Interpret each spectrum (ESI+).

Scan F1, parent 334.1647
**over 33%** 201.1145 [C13H15NO+•] 229.1093 [C14H15NO2+•]
**8 to 33%** 149.0605 228.1003 275.1509 [C16H21NO3+•] 105.0335 [C7H5O+] 276.1530 302.1421 256.1031 186.1253 274.1438 [C16H20NO3+ (loss of C2H4O2)] 202.1170 230.1154 188.1098 306.1370 200.1044
**up to 8%** 142.9390 218.1161 [C13H16NO2+] 163.1005 229.1435 [C12H21O4+] 160.1143 243.0876
Call: Best ion formula, uncertain: C18H24NO5+. Estimated probability 0.53. It comes off at 2.9 min.

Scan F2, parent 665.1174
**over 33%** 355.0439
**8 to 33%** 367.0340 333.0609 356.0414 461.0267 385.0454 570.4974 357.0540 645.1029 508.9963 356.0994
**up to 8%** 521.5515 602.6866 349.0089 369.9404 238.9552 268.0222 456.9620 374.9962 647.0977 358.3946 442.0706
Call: Formula candidates: C19H30N4O20P+, score 0.13. It comes off at 3.8 min.

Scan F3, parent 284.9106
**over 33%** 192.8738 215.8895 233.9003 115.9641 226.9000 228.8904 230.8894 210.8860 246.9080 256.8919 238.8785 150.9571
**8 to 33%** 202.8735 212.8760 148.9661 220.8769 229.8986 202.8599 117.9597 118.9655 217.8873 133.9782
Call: Reads as inorganic or metal-containing ion. Estimated probability 0.65. It comes off at 8.5 min.

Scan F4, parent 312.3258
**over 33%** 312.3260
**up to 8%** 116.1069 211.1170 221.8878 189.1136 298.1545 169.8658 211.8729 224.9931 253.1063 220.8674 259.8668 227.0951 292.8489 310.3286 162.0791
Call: Best ion formula, uncertain: C20H42NO+. It comes off at 9.2 min.

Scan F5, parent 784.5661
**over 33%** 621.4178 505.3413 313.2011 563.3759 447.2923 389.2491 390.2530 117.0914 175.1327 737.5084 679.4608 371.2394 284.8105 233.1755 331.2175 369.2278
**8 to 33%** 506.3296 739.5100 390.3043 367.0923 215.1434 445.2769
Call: Losses from the precursor: C2H7N to 739.5100. By mass alone: 117.0914 C6H13O2+. It comes off at 9.2 min.

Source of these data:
MS platform: impact
Method: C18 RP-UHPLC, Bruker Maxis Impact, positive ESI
Run type: standard
Material: standard mix (sulfamethazine, sulfadimethoxine)
Study: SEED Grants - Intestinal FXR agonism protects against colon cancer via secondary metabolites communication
Tags: SEED Grants, Mouse, GNPS, Metabolomics
Repository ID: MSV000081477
